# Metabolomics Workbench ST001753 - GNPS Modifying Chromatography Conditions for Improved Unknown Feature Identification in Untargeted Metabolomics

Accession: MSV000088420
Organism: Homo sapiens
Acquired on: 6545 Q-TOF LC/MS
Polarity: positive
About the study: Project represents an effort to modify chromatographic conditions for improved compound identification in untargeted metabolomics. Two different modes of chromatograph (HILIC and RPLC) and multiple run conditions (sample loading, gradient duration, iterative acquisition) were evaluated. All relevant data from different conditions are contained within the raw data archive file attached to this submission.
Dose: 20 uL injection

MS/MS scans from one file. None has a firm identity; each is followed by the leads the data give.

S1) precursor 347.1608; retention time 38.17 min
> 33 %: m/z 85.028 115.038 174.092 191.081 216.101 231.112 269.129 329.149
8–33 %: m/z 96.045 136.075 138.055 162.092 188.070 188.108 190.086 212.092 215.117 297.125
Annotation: Peaks explained: 191.081 C10H11N2O2+, 115.038 C5H7O3+. Tentative composition C18H23N2O5+. Confidence 0.75.

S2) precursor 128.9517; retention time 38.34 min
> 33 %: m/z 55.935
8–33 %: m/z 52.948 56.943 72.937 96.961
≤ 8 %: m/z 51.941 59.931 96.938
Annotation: Reads as inorganic or metal-containing ion. Confidence 0.80.

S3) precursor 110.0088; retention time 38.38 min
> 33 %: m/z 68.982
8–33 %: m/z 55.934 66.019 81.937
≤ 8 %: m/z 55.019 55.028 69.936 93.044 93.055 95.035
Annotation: Reads as inorganic or metal-containing ion. Confidence 0.80.

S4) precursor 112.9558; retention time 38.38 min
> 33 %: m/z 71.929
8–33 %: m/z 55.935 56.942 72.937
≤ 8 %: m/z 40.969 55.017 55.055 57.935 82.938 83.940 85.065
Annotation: Reads as inorganic or metal-containing ion. Confidence 0.80.

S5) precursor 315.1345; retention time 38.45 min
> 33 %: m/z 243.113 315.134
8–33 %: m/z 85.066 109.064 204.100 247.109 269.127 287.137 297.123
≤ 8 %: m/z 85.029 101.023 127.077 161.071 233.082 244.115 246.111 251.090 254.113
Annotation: Fragments: 297.123 C17H17N2O3+, 243.113 C14H15N2O2+, 109.064 C7H9O+. C17H19N2O4+; most likely C17H18N2O4 as [M+H]+. No structure assigned. Confidence 0.76.

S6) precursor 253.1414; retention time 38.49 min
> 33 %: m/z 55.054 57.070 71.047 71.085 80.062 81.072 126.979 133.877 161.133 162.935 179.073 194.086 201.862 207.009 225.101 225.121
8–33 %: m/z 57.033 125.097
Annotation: Assigned ions: 57.070 C4H9+, 55.054 C4H7+. Tentative composition C12H22NaO4+. Some main peaks are unassigned, so the spectrum may be mixed.

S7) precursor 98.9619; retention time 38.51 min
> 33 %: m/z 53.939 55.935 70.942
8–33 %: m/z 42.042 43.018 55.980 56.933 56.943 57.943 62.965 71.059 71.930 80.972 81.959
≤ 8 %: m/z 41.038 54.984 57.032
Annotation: Reads as inorganic or metal-containing ion. Confidence 0.80.

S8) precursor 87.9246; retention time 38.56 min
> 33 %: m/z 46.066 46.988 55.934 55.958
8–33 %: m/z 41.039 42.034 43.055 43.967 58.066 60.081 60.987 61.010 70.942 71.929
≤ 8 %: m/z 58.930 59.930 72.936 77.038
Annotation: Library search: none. Formula: undetermined.

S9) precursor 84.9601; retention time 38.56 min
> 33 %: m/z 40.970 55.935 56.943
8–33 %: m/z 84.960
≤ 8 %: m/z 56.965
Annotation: Reads as inorganic or metal-containing ion. Confidence 0.80.

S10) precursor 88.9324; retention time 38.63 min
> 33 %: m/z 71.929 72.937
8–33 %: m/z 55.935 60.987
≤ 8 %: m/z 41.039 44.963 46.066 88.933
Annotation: Reads as inorganic or metal-containing ion. Confidence 0.80.

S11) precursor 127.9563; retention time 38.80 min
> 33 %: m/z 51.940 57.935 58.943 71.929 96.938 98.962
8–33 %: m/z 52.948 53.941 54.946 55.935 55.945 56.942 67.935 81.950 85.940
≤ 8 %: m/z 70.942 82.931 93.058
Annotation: Reads as inorganic or metal-containing ion. Confidence 0.80.

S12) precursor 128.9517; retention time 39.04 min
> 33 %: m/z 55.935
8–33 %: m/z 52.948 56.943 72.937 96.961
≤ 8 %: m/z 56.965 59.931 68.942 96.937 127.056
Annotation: Reads as inorganic or metal-containing ion. Confidence 0.80.

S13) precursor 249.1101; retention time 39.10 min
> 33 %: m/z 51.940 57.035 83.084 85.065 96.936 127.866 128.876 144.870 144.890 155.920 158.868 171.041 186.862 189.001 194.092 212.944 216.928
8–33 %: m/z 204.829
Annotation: Tentative composition C12H18NaO4+. Some main peaks are unassigned, so the spectrum may be mixed.

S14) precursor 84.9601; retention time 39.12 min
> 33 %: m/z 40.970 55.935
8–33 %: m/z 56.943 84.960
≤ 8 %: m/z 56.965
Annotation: Reads as inorganic or metal-containing ion. Confidence 0.80.

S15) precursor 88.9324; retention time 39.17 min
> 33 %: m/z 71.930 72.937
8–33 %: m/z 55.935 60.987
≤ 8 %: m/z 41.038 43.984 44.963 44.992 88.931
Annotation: Reads as inorganic or metal-containing ion. Confidence 0.80.

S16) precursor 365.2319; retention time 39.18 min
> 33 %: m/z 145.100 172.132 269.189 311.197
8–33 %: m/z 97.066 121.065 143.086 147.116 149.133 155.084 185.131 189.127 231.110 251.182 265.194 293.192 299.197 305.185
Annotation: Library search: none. Formula: undetermined. By mass alone: 147.116 C11H15+, 121.065 C8H9O+.

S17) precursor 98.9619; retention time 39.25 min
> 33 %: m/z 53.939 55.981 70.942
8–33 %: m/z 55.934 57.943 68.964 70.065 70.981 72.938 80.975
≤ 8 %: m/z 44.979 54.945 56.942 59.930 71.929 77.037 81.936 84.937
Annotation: Reads as inorganic or metal-containing ion. Confidence 0.80.

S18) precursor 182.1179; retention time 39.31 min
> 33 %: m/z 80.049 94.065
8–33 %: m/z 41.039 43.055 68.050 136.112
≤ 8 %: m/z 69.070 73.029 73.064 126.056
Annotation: Assigned ions: 136.112 C9H14N+, 94.065 C6H8N+, 80.049 C5H6N+. Tentatively 4-methyl-2-(1h-pyrrol-1-yl)pentanoic acid, CC(C)CC(C(=O)O)n1cccc1 (C10H15NO2, [M+H]+). Likely class: Carboxylic acids and derivatives. Confidence 0.70.
Candidates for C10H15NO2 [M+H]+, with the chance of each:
- 0.70 4-methyl-2-(1h-pyrrol-1-yl)pentanoic acid, CC(C)CC(C(=O)O)n1cccc1
- 0.03 3-methyl-2-(pyrrol-1-ylmethyl)butanoic acid, CC(C)C(Cn1cccc1)C(=O)O
- 0.27 none of these

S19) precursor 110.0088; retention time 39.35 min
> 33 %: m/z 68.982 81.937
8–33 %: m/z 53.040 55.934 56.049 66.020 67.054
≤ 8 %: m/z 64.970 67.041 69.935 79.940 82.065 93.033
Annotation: Reads as inorganic or metal-containing ion. Confidence 0.80.

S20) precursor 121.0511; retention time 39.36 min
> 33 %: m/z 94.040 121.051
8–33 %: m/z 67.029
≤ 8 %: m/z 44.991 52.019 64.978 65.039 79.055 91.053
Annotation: Assigned ions: 94.040 C4H4N3+, 67.029 C3H3N2+, 52.019 C3H2N+. [M+H]+ of C5H4N4, probably Purine, c1ncc2nc[nH]c2n1. Confidence 0.84.
Candidates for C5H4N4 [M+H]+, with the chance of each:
- 0.84 Purine, c1ncc2nc[nH]c2n1
- 0.16 none of these

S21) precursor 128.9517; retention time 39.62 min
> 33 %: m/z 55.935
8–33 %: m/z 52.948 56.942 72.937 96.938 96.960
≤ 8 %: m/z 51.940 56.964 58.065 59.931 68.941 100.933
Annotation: Reads as inorganic or metal-containing ion. Confidence 0.80.

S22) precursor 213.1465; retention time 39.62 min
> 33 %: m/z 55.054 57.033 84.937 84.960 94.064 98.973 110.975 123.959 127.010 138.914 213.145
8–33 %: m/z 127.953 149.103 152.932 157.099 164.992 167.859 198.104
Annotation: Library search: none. Formula: undetermined.

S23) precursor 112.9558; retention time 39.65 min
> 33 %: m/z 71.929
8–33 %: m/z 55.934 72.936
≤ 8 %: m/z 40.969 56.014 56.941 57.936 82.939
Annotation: Reads as inorganic or metal-containing ion. Confidence 0.80.

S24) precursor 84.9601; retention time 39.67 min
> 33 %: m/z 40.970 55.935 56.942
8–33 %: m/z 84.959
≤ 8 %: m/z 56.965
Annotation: Reads as inorganic or metal-containing ion. Confidence 0.80.

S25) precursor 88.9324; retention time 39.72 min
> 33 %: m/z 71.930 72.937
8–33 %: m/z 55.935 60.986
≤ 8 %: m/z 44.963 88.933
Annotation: Reads as inorganic or metal-containing ion. Confidence 0.80.
